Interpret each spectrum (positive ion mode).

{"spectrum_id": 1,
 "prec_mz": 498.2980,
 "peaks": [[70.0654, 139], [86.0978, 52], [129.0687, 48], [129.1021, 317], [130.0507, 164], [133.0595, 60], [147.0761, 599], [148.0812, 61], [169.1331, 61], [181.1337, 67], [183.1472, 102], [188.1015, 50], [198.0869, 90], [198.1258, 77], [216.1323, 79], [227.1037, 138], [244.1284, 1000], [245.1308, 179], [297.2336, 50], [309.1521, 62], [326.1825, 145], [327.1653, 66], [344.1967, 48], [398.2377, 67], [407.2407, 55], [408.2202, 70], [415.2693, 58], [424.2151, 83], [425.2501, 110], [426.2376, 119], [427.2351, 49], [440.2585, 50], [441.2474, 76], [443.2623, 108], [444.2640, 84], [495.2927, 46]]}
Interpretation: By mass alone: 147.0761 C5H11N2O3+, 129.1021 C6H13N2O+, 70.0654 C4H8N+. No formula scored well. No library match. Retention time: 209 s.

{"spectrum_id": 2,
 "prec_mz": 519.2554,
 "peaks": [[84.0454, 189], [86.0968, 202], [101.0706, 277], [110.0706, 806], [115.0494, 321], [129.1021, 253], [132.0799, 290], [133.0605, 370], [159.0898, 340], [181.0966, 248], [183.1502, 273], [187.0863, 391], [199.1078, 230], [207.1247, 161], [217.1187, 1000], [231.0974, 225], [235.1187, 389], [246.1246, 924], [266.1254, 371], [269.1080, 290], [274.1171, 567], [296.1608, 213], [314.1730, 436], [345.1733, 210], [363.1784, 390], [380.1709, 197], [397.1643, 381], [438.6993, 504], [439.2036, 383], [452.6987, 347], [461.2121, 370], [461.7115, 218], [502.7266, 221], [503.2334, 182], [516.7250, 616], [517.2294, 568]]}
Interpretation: By mass alone: 132.0799 C9H10N+, 129.1021 C6H13N2O+, 115.0494 C4H7N2O2+, 110.0706 C5H8N3+, 101.0706 C4H9N2O+, 86.0968 C5H12N+. No formula scored well. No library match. Retention time: 212 s.

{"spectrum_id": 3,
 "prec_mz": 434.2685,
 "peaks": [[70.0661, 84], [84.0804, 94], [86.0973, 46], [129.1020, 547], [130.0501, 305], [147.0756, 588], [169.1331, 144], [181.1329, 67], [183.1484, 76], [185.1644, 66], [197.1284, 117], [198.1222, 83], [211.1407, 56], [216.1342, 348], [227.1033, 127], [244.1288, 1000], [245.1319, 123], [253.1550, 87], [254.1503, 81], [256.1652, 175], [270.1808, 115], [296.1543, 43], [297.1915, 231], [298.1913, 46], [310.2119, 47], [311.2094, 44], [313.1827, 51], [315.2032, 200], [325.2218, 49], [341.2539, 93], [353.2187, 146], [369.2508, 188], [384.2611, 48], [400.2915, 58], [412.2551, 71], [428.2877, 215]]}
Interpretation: By mass alone: 147.0756 C5H11N2O3+, 130.0501 C5H8NO3+, 129.1020 C6H13N2O+, 84.0804 C5H10N+. No formula scored well. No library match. Retention time: 209 s.

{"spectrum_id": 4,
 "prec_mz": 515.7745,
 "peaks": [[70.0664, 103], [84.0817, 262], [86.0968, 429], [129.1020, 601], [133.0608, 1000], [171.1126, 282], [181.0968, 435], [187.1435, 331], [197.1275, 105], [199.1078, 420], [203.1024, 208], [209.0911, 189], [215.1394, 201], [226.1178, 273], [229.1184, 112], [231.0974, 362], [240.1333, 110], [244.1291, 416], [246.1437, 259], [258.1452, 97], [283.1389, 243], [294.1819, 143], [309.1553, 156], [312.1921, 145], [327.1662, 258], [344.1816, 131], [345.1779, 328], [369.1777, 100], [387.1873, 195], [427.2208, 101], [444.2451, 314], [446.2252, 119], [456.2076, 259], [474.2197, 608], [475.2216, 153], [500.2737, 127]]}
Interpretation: By mass alone: 86.0968 C5H12N+. No formula scored well. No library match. Retention time: 210 s.

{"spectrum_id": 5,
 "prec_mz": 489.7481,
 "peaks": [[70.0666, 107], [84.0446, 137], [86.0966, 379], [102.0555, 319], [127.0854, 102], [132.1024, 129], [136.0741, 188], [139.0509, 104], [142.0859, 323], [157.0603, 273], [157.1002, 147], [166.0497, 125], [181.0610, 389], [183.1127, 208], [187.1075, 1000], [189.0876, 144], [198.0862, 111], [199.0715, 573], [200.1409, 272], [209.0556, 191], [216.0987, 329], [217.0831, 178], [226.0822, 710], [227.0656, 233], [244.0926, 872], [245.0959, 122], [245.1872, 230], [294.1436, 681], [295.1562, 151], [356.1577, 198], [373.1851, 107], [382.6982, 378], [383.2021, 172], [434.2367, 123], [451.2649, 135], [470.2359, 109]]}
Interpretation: By mass alone: 157.0603 C6H9N2O3+, 132.1024 C6H14NO2+, 102.0555 C4H8NO2+, 86.0966 C5H12N+, 84.0446 C4H6NO+. No formula scored well. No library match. Retention time: 215 s.

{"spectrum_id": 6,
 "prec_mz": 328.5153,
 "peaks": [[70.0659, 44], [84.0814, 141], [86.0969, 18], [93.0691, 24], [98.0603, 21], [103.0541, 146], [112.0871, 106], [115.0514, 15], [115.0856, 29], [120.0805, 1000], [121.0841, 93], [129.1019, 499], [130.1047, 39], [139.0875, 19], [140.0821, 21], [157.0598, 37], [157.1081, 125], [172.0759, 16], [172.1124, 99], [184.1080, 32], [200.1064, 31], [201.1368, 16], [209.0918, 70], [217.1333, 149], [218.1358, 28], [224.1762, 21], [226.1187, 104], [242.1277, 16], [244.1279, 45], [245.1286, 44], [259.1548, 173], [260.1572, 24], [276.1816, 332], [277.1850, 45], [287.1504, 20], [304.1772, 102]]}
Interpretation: By mass alone: 120.0805 C8H10N+, 103.0541 C8H7+, 84.0814 C5H10N+. No formula scored well. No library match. Retention time: 210 s.

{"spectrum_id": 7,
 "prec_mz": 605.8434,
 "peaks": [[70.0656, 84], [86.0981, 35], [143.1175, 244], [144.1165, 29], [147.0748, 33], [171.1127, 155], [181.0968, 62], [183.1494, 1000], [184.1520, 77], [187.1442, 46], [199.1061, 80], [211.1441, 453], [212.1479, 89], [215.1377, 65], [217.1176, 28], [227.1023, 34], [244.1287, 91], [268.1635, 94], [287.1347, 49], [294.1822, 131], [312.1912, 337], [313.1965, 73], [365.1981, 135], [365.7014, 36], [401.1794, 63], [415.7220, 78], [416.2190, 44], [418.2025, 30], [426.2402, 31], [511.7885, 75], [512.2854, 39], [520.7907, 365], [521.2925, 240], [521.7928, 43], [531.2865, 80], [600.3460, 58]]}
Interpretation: By mass alone: 171.1127 C8H15N2O2+, 70.0656 C4H8N+. No formula scored well. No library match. Retention time: 217 s.

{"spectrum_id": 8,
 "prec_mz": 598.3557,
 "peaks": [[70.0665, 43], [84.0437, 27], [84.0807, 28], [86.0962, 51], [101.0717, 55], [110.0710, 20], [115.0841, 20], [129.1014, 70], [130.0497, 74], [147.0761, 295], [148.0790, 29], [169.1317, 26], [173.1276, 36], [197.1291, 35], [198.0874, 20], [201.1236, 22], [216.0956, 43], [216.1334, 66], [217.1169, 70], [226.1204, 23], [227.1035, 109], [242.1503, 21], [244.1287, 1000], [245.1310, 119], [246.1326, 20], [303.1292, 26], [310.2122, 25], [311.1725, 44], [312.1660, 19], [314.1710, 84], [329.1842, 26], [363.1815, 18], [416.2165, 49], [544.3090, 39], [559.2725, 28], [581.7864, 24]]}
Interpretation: By mass alone: 147.0761 C5H11N2O3+, 130.0497 C5H8NO3+, 86.0962 C5H12N+. No formula scored well. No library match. Retention time: 218 s.

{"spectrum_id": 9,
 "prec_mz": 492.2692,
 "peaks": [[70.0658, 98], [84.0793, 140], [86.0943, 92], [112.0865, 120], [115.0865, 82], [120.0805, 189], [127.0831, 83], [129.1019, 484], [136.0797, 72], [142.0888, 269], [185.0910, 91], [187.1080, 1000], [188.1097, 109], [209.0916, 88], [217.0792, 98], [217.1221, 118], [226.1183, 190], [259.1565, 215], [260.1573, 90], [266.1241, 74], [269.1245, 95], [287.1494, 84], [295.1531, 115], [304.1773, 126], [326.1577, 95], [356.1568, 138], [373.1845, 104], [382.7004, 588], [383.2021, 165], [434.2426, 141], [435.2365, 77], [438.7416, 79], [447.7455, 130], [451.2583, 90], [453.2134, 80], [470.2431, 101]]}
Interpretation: By mass alone: 120.0805 C8H10N+, 115.0865 C5H11N2O+, 112.0865 C5H10N3+, 70.0658 C4H8N+. No formula scored well. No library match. Retention time: 212 s.

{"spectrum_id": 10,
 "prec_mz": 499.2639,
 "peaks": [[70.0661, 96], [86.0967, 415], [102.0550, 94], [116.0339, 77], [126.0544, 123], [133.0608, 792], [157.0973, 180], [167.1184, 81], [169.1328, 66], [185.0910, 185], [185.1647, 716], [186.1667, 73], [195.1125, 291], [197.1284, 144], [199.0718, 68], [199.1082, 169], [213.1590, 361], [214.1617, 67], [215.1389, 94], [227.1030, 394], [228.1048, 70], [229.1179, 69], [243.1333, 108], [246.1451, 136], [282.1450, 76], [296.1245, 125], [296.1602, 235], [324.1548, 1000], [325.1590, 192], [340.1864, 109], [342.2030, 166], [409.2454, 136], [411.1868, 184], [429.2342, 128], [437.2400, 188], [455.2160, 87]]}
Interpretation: By mass alone: 167.1184 C9H15N2O+, 157.0973 C7H13N2O2+, 116.0339 C4H6NO3+, 102.0550 C4H8NO2+, 86.0967 C5H12N+. No formula scored well. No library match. Retention time: 213 s.

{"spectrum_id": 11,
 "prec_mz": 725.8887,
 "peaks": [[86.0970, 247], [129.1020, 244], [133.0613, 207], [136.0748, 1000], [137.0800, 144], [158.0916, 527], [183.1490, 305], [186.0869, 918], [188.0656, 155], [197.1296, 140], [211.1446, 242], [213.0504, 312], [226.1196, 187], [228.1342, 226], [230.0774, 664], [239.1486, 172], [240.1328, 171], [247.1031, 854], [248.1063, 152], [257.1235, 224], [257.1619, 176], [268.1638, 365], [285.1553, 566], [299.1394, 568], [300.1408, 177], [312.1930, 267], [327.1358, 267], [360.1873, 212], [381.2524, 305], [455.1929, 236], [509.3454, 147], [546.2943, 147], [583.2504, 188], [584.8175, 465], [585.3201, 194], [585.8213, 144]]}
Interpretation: By mass alone: 158.0916 C6H12N3O2+, 129.1020 C6H13N2O+, 86.0970 C5H12N+. No formula scored well. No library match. Retention time: 215 s.

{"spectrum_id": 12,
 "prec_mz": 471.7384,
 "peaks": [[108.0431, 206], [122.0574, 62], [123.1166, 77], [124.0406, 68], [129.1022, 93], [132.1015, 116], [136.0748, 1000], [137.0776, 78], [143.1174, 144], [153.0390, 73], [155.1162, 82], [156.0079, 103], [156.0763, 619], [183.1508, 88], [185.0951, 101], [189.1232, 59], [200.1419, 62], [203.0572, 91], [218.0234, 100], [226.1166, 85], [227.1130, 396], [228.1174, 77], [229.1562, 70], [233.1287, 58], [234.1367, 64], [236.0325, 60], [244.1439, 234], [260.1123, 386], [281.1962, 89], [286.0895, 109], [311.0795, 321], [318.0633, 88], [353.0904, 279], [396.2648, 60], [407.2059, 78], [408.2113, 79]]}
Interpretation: By mass alone: 156.0763 C6H10N3O2+, 129.1022 C6H13N2O+, 123.1166 C9H15+. No formula scored well. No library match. Retention time: 216 s.

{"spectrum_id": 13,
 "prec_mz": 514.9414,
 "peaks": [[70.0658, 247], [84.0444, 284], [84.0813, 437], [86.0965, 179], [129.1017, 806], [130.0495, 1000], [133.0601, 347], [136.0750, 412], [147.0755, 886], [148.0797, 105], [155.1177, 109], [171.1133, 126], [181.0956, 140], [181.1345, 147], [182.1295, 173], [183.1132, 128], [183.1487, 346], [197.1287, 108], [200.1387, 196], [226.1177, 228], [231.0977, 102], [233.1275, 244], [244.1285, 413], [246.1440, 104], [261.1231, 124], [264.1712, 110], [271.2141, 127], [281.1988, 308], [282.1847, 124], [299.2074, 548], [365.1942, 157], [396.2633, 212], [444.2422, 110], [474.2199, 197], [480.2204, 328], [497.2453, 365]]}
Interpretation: By mass alone: 155.1177 C8H15N2O+, 130.0495 C5H8NO3+, 86.0965 C5H12N+, 84.0813 C5H10N+, 84.0444 C4H6NO+, 70.0658 C4H8N+. No formula scored well. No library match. Retention time: 208 s.

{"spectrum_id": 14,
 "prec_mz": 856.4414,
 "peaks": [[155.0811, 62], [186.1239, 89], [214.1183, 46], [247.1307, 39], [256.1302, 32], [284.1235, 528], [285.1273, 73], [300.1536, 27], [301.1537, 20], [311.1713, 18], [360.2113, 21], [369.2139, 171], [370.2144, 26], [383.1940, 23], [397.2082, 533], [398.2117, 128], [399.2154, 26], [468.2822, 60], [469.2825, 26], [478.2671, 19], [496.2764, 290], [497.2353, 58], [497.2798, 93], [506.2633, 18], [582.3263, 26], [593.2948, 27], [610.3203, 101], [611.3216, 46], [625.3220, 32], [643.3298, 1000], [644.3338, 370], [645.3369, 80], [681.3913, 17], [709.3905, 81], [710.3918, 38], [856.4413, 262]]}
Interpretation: C37H62N9O14+; most likely C37H61N9O14 as [M+H]+. No structure assigned. Retention time: 212 s.
Peak assignments: 155.0811 C7H11N2O2+; 186.1239 C8H16N3O2+; 214.1183 C9H16N3O3+; 284.1235 C12H18N3O5+; 856.4413 precursor
Possible structures for C37H61N9O14 [M+H]+ (probability): CCC(C)C(NC(=O)C(CCC(=O)O)NC(=O)CNC(=O)C1CCCN1C(=O)C(NC(=O)C(N)CC(N)=O)C(C)C)C(=O)NC(C(=O)NC(CCC(=O)O)C(=O)O)C(C)C (in silico): 0.07; CC(C)CC(NC(=O)C(CCC(=O)O)NC(=O)CNC(=O)C1CCCN1C(=O)C(NC(=O)C(N)CC(N)=O)C(C)C)C(=O)NC(C(=O)NC(CCC(=O)O)C(=O)O)C(C)C (in silico): 0.04; not listed: 0.89

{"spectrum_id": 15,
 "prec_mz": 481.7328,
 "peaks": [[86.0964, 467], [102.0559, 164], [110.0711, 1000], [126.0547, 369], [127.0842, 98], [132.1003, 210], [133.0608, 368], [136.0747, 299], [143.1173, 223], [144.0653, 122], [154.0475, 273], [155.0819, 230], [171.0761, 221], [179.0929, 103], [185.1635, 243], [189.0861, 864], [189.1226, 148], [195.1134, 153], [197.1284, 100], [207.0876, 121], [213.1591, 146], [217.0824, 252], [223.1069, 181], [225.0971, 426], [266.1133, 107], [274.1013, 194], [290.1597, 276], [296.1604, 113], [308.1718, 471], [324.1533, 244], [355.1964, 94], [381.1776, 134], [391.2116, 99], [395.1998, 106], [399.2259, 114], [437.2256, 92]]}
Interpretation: By mass alone: 171.0761 C7H11N2O3+, 144.0653 C6H10NO3+, 110.0711 C5H8N3+, 86.0964 C5H12N+. No formula scored well. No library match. Retention time: 217 s.

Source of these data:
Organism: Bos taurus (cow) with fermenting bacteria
Instrument: maXis
Extract: ethanol-water (19:1)
Material: yogurt
Brand: Sun Valley Dairy
Method: C18 reverse phase, positive ESI, maXis Impact
Study: Sytem wide MS class 2018 Food group 4 milk yogurt
